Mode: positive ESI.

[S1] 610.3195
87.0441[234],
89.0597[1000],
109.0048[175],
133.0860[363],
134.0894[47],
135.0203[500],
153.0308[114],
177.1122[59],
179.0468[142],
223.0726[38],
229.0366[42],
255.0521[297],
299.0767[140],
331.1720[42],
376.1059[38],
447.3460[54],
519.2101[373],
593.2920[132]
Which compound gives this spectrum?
Precursor loses NH3 to 593.2920. Fragments with one fitting formula: 89.0597 C4H9O2+, 87.0441 C4H7O2+. No confident formula. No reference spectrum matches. Retention time: 2.7 min.

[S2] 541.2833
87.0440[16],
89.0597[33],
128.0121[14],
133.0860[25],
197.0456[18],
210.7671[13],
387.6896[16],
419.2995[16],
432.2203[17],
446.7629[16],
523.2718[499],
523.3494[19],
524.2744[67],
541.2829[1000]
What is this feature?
Likely formula C22H46O13 ([M+Na]+, ion C22H46NaO13+). A better scan would help confirm this. Retention time: 2.7 min.
Possible structures for C22H46O13 [M+Na]+ (probability): 7% OCCOCCOCCOCCOCCOCCOCCOCCOCCOCCOCC(O)O (in silico); 5% OCCOCCOCCOCCOCCOCCOCCOCCOCCOCCOCCOO (in silico); 88% none of these
Fragment ions: m/z 89.0597 C4H9O2+; m/z 523.2718 C22H44NaO12+ (loss of H2O); m/z 541.2829 C22H46NaO13+ (precursor)

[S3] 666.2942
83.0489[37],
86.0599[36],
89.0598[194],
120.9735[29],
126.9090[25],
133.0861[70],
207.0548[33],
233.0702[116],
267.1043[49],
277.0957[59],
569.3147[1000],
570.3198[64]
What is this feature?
Fragments with one fitting formula: 89.0598 C4H9O2+. No confident formula. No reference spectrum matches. Retention time: 2.7 min.

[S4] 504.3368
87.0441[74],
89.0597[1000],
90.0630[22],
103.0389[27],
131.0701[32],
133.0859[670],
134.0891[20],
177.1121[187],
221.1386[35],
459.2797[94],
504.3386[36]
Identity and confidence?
Tentatively CCOCCOCCOCCOCCOCCOCCOCCOCCOCCOCCO (C22H46O11, [M+NH4]+). Retention time: 2.7 min.
Possible structures for C22H46O11 [M+NH4]+ (probability): 64% CCOCCOCCOCCOCCOCCOCCOCCOCCOCCOCCO; 3% OCCOCCOCCOCCOCCCCOCCOCCOCCOCCOCCO; 33% none of these
Fragment ions: m/z 87.0441 C4H7O2+; m/z 89.0597 C4H9O2+; m/z 177.1121 C8H17O4+; m/z 459.2797 C20H43O11+ (loss of C2H7N); m/z 504.3386 C22H50NO11+ (precursor)

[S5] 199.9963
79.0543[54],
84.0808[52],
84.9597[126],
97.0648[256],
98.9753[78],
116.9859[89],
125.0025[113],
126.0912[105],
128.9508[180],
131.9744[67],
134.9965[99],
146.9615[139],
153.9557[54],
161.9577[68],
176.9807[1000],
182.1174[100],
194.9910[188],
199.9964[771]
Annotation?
Likely inorganic or metal-containing ion. Retention time: 2.7 min.

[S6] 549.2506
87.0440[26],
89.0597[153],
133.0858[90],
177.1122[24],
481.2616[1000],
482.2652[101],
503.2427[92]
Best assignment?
Fragments with one fitting formula: 89.0597 C4H9O2+. No confident formula. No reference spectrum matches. Retention time: 2.7 min.

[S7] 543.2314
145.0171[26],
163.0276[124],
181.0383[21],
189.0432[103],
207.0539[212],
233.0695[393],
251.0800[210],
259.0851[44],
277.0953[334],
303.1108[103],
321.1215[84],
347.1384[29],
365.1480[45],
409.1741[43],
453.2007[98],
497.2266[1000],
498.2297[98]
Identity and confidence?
Best ion formula, uncertain: C26H36N2NaO9+. This ion alone may not settle the call. Retention time: 2.7 min.
Fragment ions: m/z 189.0432 C11H6N2Na+; m/z 233.0695 C13H10N2NaO+; m/z 251.0800 C13H12N2NaO2+; m/z 277.0953 C15H14N2NaO2+; m/z 303.1108 C17H16N2NaO2+; m/z 321.1215 C17H18N2NaO3+; m/z 365.1480 C19H22N2NaO4+; m/z 497.2266 C25H34N2NaO7+ (loss of CH2O2)

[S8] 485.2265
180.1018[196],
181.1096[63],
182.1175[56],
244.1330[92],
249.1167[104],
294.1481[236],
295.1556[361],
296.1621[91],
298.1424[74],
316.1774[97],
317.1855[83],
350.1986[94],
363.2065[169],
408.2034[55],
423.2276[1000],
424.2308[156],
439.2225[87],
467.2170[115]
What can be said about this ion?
Precursor loses H2O to 467.2170. Candidate ion formulas, none certain: C26H33N2O7+ (90% of fragment height). The first would be C26H32N2O7 as [M+H]+. Under C26H33N2O7+: assigned ions: 467.2170 C26H31N2O6+, 439.2225 C25H31N2O5+, 423.2276 C25H31N2O4+, 363.2065 C23H27N2O2+, 317.1855 C18H25N2O3+, 298.1424 C18H20NO3+, 294.1481 C19H20NO2+, 244.1330 C15H18NO2+, 182.1175 C10H16NO2+, 180.1018 C10H14NO2+. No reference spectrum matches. Retention time: 2.7 min.

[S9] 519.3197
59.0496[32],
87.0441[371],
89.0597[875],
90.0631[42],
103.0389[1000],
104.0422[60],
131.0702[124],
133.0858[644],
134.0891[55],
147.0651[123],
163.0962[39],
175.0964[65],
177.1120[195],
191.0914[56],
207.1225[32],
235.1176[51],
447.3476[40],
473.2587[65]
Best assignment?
Fragments with one fitting formula: 131.0702 C6H11O3+, 103.0389 C4H7O3+, 89.0597 C4H9O2+, 87.0441 C4H7O2+. Candidate ion formulas, none certain: C25H48N2O7P+ (82% of fragment height). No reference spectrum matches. Retention time: 2.8 min.

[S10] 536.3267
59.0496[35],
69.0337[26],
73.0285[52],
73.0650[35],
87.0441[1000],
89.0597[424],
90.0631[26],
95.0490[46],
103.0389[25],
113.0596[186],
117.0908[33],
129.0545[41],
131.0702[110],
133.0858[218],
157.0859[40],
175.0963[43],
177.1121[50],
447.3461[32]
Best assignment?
Likely formula C22H46O13 ([M+NH4]+, ion C22H50NO13+). Retention time: 2.8 min.
Fragment ions: m/z 73.0285 C3H5O2+; m/z 87.0441 C4H7O2+; m/z 89.0597 C4H9O2+; m/z 95.0490 C6H7O+; m/z 113.0596 C6H9O2+; m/z 129.0545 C6H9O3+; m/z 131.0702 C6H11O3+; m/z 157.0859 C8H13O3+; m/z 175.0963 C8H15O4+; m/z 177.1121 C8H17O4+

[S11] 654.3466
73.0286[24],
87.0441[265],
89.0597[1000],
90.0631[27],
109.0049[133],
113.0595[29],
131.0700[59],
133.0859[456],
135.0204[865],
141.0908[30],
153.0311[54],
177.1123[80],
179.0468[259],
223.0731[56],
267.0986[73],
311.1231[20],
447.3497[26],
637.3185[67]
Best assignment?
Fragments with one fitting formula: 89.0597 C4H9O2+, 87.0441 C4H7O2+. No confident formula. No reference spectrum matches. Retention time: 2.8 min.

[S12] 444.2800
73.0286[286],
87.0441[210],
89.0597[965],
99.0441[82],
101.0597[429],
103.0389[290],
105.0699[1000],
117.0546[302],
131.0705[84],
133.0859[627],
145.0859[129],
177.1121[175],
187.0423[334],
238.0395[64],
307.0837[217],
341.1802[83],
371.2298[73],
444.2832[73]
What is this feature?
Likely formula C19H38O10 ([M+NH4]+, ion C19H42NO10+). Retention time: 2.8 min.
Possible structures for C19H38O10 [M+NH4]+ (probability): 43% CCOC(=O)CCOCCOCCOCCOCCOCCOCCOCCO; 5% OCCOCCOCCOCCOCCOCCOCCOCCOCC1CO1; 52% none of these
Fragment ions: m/z 73.0286 C3H5O2+; m/z 87.0441 C4H7O2+; m/z 89.0597 C4H9O2+; m/z 99.0441 C5H7O2+; m/z 101.0597 C5H9O2+; m/z 103.0389 C4H7O3+; m/z 105.0699 C8H9+; m/z 117.0546 C5H9O3+; m/z 131.0705 C6H11O3+; m/z 145.0859 C7H13O3+; m/z 177.1121 C8H17O4+; m/z 341.1802 C14H29O9+; m/z 444.2832 C19H42NO10+ (precursor)

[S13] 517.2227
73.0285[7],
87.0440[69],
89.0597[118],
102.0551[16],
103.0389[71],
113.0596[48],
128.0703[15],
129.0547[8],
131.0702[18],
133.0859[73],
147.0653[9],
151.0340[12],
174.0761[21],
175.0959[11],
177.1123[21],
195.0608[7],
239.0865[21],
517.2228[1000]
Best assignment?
Candidate ion formulas, none certain: C19H37N2O14+ (94% of fragment height). The first would be C19H36N2O14 as [M+H]+. Under C19H37N2O14+: peaks explained: 195.0608 C5H11N2O6+, 177.1123 C8H17O4+, 175.0959 C8H15O4+, 174.0761 C7H12NO4+, 151.0340 C3H7N2O5+, 147.0653 C6H11O4+, 131.0702 C6H11O3+, 129.0547 C6H9O3+, 128.0703 C6H10NO2+, 113.0596 C6H9O2+, 103.0389 C4H7O3+, 102.0551 C4H8NO2+, 89.0597 C4H9O2+, 87.0440 C4H7O2+, 73.0285 C3H5O2+. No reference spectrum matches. Retention time: 2.8 min.

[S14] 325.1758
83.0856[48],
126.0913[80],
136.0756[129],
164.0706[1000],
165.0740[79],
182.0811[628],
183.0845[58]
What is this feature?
The ion is C16H25N2O5+. A better scan would help confirm this. Retention time: 2.8 min.
Fragment ions: m/z 83.0856 C6H11+; m/z 126.0913 C7H12NO+; m/z 136.0756 C8H10NO+; m/z 164.0706 C9H10NO2+; m/z 182.0811 C9H12NO3+

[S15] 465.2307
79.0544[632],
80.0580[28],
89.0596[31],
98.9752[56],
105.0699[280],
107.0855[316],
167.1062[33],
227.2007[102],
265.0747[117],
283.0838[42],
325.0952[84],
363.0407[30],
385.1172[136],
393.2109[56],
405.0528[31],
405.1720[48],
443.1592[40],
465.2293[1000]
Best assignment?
Best ion formula, uncertain: C19H38NaO11+. This ion alone may not settle the call. Retention time: 2.8 min.
Fragment ions: m/z 79.0544 C6H7+; m/z 89.0596 C4H9O2+; m/z 105.0699 C8H9+; m/z 107.0855 C8H11+; m/z 167.1062 C10H15O2+; m/z 227.2007 C14H27O2+; m/z 405.1720 C16H30NaO10+ (loss of C3H8O); m/z 465.2293 C19H38NaO11+ (precursor)

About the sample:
Organism: Homo sapiens
Instrument: Q Exactive
Study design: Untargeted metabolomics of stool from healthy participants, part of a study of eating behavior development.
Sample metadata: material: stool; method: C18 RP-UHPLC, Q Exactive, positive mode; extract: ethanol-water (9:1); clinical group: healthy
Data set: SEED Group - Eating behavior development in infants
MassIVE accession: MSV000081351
